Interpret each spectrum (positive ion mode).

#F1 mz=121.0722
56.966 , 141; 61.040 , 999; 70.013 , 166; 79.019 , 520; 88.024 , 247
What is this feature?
Ion formula probably C2H9N4O2+. Much of the strong signal is not assigned to this ion. RT = 8.6 min

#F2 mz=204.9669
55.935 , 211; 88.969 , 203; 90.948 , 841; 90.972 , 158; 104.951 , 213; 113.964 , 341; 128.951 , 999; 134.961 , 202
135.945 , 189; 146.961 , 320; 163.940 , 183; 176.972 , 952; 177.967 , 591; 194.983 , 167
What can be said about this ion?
Reads as inorganic or metal-containing ion. Estimated probability 0.80. RT = 8.6 min

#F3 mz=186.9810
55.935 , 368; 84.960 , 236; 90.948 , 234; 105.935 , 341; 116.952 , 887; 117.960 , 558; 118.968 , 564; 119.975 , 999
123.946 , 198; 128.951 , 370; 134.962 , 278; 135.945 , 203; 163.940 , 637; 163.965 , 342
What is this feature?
Reads as inorganic or metal-containing ion. Estimated probability 0.80. RT = 8.4 min

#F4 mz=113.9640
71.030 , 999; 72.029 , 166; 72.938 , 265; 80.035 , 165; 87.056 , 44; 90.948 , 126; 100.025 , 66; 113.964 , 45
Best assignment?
Probably not a sample metabolite as such: iron adduct ion, FeC2H4NO+. A better scan would help confirm this. Estimated probability 0.95. RT = 8.5 min

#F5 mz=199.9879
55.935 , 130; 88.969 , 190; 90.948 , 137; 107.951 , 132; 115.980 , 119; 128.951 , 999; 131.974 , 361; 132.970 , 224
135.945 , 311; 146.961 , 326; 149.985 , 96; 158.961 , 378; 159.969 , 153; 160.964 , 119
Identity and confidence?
Reads as inorganic or metal-containing ion. Estimated probability 0.80. RT = 8.5 min

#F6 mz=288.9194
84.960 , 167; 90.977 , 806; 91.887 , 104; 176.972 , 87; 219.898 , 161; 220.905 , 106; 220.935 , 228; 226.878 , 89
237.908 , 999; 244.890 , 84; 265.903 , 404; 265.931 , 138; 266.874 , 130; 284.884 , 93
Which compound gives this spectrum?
Reads as inorganic or metal-containing ion. Estimated probability 0.80. RT = 8.4 min

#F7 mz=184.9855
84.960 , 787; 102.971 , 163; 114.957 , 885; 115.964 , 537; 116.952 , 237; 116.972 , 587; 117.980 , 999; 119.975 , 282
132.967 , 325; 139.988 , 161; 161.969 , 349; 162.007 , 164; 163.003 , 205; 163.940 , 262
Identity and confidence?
Reads as inorganic or metal-containing ion. Estimated probability 0.80. RT = 8.4 min

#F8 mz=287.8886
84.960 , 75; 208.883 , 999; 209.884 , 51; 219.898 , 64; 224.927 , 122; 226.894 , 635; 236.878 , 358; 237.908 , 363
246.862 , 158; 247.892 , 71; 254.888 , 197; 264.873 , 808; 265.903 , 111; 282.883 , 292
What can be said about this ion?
Reads as inorganic or metal-containing ion. Estimated probability 0.80. RT = 8.6 min

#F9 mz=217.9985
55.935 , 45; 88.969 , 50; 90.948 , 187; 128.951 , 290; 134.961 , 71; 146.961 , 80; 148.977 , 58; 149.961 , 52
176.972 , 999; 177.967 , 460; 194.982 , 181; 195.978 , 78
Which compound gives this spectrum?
Reads as inorganic or metal-containing ion. Estimated probability 0.80. RT = 8.6 min

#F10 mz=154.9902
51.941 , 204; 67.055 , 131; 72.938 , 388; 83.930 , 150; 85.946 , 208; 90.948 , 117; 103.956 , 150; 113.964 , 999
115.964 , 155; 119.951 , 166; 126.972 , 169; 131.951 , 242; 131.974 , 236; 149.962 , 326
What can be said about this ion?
Reads as inorganic or metal-containing ion. Estimated probability 0.80. RT = 8.4 min

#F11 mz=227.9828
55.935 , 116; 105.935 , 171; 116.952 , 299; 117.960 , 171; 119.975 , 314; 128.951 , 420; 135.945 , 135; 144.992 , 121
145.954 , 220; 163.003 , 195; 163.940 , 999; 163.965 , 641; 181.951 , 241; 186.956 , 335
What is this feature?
Reads as inorganic or metal-containing ion. Estimated probability 0.80. RT = 8.4 min

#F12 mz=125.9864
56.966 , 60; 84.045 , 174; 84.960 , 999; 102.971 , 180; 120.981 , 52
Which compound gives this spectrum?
Probably not a sample metabolite as such: calcium adduct ion, CaC3H4NO2+. Estimated probability 0.65. RT = 8.4 min

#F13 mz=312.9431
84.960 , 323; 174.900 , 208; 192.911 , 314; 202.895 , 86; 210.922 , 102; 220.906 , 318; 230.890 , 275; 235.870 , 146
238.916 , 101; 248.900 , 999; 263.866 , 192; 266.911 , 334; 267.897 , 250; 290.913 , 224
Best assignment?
Reads as inorganic or metal-containing ion. Estimated probability 0.80. RT = 8.6 min

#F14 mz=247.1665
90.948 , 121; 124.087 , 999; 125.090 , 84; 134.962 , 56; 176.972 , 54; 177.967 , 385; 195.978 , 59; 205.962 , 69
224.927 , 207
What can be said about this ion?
Ion formula probably C12H19N6+. This spectrum alone may not be enough to confirm it. Estimated probability 0.77. RT = 8.6 min.
Fragment ions: 124.087: C6H10N3+

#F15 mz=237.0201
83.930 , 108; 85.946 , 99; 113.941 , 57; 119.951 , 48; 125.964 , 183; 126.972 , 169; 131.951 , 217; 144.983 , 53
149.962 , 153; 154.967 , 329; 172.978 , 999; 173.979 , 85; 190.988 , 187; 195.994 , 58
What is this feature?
Reads as inorganic or metal-containing ion. Estimated probability 0.80. RT = 8.4 min

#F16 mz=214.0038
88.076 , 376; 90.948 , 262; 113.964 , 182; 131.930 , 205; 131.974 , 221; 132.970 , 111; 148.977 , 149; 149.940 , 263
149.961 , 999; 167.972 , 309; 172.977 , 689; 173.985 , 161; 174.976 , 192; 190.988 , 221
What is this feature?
Reads as inorganic or metal-containing ion. Estimated probability 0.80. RT = 8.5 min

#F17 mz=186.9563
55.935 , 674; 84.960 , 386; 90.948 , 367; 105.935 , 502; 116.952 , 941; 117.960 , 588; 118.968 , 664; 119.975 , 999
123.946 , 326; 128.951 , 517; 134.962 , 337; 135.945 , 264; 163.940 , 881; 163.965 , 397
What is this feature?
Reads as inorganic or metal-containing ion. Estimated probability 0.80. RT = 8.4 min

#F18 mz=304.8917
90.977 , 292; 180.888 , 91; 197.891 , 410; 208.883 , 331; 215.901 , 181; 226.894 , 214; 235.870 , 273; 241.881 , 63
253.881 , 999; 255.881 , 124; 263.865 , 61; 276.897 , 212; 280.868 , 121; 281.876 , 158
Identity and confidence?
Reads as inorganic or metal-containing ion. Estimated probability 0.80. RT = 8.5 min

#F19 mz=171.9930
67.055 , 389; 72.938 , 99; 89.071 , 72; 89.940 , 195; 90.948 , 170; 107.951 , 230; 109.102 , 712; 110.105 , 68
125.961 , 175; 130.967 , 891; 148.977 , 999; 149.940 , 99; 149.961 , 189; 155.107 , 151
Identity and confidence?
Probably not a sample metabolite as such: iron adduct ion, FeC4H8N2O2+. Estimated probability 0.95. RT = 8.6 min

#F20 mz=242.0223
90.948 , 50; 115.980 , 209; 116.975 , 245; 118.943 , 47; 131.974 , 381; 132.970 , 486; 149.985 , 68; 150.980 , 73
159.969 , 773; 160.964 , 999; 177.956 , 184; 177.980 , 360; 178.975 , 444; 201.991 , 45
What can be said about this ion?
Reads as inorganic or metal-containing ion. Estimated probability 0.80. RT = 8.6 min

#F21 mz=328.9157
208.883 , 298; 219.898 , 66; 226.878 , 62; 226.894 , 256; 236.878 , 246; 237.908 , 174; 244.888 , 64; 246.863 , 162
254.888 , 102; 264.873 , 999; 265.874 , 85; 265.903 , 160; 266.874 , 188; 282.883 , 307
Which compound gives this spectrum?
Reads as inorganic or metal-containing ion. Estimated probability 0.80. RT = 8.5 min

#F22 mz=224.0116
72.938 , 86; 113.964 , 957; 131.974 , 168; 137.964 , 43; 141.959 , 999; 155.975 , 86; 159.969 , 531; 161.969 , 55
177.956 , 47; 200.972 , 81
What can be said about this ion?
Reads as inorganic or metal-containing ion. Estimated probability 0.80. RT = 8.6 min

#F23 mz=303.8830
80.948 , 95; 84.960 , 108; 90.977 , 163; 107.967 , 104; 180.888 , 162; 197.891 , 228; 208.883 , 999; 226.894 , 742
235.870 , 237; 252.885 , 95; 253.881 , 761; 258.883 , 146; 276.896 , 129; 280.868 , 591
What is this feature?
Reads as inorganic or metal-containing ion. Estimated probability 0.80. RT = 8.4 min

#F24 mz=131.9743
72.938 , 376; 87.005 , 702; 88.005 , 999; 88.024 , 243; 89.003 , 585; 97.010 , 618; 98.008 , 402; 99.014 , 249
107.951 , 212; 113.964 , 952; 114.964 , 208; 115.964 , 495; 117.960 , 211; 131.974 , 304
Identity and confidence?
Probably not a sample metabolite as such: iron adduct ion, FeC2H6NO2+. A better scan would help confirm this. Estimated probability 0.95. RT = 8.6 min

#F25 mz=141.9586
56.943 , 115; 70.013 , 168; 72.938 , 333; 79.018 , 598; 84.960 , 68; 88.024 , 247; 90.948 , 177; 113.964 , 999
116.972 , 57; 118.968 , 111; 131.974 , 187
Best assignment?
Reads as inorganic or metal-containing ion. Estimated probability 0.80. RT = 8.5 min

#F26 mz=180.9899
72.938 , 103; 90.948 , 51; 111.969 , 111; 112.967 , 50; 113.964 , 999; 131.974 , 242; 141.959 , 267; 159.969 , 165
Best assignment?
Reads as inorganic or metal-containing ion. Estimated probability 0.80. RT = 8.5 min

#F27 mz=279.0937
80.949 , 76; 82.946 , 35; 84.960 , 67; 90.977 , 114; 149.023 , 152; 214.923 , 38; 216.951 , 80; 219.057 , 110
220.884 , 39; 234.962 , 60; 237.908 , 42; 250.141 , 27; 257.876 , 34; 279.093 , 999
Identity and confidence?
Ion formula C18H16OP+; adduct and structure open. A better scan would help confirm this. RT = 8.5 min

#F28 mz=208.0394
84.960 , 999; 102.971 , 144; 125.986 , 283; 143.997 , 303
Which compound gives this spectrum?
Probably not a sample metabolite as such: calcium adduct ion, CaC7H10N3O2+. Estimated probability 0.80. RT = 8.4 min

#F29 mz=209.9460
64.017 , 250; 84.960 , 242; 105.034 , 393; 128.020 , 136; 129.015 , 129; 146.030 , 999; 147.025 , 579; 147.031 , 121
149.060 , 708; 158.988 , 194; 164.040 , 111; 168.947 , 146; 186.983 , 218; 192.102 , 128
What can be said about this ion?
Reads as inorganic or metal-containing ion. A better scan would help confirm this. Estimated probability 0.78. RT = 8.6 min

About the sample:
Species named by the depositors: Homo sapiens
Acquired on: Q Exactive
Study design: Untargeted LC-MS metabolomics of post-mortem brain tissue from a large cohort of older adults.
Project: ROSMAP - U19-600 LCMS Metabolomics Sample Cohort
Tags: brain
